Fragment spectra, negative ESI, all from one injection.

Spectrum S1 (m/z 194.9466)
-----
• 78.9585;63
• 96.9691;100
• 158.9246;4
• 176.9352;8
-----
Reads as inorganic or metal-containing ion. Retention time: 52 s. Collision energy 35.

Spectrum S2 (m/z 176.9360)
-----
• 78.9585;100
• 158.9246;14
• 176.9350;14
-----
Reads as inorganic or metal-containing ion. This scan alone may not settle the call. Retention time: 52 s. Collision energy 35.

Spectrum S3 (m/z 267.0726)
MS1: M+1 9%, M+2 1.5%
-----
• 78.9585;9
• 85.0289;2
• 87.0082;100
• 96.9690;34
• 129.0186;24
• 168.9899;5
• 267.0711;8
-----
[M-H]- of C9H16O9, probably deamino-beta-neuraminic acid, O=C(O)C1(O)CC(O)C(O)C(C(O)C(O)CO)O1. Likely class: Organooxygen compounds. Retention time: 52 s. Collision energy 35.
Candidates for C9H16O9 [M-H]-, with the chance of each: deamino-beta-neuraminic acid, O=C(O)C1(O)CC(O)C(O)C(C(O)C(O)CO)O1 0.75; siaX, O=C(O)C(=O)CC(O)C(O)C(O)C(O)C(O)CO 0.03; something else 0.22

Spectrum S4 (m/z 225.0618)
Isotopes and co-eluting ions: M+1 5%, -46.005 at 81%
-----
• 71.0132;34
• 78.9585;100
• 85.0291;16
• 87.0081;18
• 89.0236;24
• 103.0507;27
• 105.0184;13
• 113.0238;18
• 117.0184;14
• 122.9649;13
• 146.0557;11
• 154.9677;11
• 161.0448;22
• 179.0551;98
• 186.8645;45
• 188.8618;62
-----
Composition C7H13O8-; not identified further. Some main peaks are unassigned, so the spectrum may be mixed. Retention time: 53 s. Collision energy 35.

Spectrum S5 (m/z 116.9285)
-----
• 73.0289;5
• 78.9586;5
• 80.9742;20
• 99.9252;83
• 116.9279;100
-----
Reads as inorganic or metal-containing ion. Retention time: 53 s. Collision energy 35.

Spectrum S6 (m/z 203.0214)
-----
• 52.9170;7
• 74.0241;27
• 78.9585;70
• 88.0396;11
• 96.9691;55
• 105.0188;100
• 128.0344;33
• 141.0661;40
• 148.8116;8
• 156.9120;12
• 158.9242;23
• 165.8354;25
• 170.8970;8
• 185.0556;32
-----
Not annotated. The spectrum may be mixed. Retention time: 53 s. Collision energy 35.

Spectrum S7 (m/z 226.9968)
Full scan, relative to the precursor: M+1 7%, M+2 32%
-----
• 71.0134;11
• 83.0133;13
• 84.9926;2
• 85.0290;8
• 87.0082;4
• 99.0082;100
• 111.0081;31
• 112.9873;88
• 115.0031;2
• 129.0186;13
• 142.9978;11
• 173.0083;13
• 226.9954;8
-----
Likely formula C6H9ClO7 ([M-H]-, ion C6H8ClO7-). Retention time: 54 s. Collision energy 35.
Candidates, with the chance of each: O=C1OC(C(O)CO)C2(O)OC12O as [M+Cl]- 0.08; 5-[(1S)-1,2-dihydroxyethyl]-4-hydroperoxyoxolane-2,3-dione, O=C1OC(C(O)CO)C(OO)C1=O as [M+Cl]- 0.07; 5-[(1S)-1,2-dihydroxyethyl]-3,3-dihydroxyoxolane-2,4-dione, O=C1OC(C(O)CO)C(=O)C1(O)O as [M+Cl]- 0.06; O=C(O)C(O)C(O)C(Cl)C(O)C(=O)O as [M-H]- (in silico) 0.04; something else 0.75

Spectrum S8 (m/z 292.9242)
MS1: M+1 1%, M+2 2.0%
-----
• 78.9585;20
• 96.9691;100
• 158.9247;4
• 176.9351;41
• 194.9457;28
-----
Reads as inorganic or metal-containing ion. Retention time: 54 s. Collision energy 35.

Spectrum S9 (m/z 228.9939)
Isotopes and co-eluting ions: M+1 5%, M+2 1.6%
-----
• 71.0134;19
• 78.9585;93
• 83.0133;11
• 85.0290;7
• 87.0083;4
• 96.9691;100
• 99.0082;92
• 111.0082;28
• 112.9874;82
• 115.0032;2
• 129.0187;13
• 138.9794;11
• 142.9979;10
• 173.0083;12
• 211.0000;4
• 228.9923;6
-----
Likely formula C6H9ClO7 ([M-H]-, ion C6H8ClO7-). What was isolated is the M+2 isotope of that ion. Retention time: 54 s. Collision energy 35.

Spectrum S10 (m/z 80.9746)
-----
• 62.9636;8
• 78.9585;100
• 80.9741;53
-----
Composition H2O3P-; not identified further. Possibly formed in the source. Retention time: 54 s. Collision energy 35.

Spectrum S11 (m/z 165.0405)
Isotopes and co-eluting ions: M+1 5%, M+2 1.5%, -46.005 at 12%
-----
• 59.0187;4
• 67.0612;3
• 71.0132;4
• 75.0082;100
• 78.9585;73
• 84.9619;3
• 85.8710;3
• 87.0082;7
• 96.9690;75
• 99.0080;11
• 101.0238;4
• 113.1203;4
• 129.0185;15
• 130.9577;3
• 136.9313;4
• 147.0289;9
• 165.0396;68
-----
Composition C5H9O6-; not identified further. This ion alone may not settle the call. Retention time: 54 s. Collision energy 35.

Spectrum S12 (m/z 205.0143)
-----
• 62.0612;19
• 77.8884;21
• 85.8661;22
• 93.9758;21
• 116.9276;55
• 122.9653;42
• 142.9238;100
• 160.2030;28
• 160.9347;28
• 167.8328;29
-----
Reads as inorganic or metal-containing ion. The spectrum may be mixed. Retention time: 54 s. Collision energy 35.

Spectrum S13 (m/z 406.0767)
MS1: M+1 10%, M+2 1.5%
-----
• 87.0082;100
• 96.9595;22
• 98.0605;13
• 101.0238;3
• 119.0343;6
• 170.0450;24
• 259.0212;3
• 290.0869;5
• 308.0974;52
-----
Precursor loses H3PO4 to 308.0974. Retention time: 55 s. Collision energy 35.

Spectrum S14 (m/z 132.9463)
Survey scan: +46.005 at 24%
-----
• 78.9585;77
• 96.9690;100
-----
Reads as inorganic or metal-containing ion. This scan alone may not settle the call. Retention time: 55 s. Collision energy 35.

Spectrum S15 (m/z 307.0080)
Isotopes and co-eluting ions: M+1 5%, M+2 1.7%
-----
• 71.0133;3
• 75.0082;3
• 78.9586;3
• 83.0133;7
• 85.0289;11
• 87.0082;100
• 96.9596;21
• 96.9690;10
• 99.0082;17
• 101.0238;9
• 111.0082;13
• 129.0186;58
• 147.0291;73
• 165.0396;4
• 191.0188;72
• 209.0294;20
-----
Best ion formula, uncertain: C6H12O12P-. This ion alone may not settle the call. Retention time: 56 s. Collision energy 35.

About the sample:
Sample origin: Homo sapiens
Acquired on: Thermo Fusion Tribrid Orbitrap
Clinical group: ulcerative colitis
Treatment: before FMT-AID
Material: colon biopsy
Sample metadata: factor: Pre-FMT; sample source: Biopsy; chromatography: Reversed phase; ACQUITY UPLC CSH C18 (100 x 1 mm, 1.7 um)
Dataset: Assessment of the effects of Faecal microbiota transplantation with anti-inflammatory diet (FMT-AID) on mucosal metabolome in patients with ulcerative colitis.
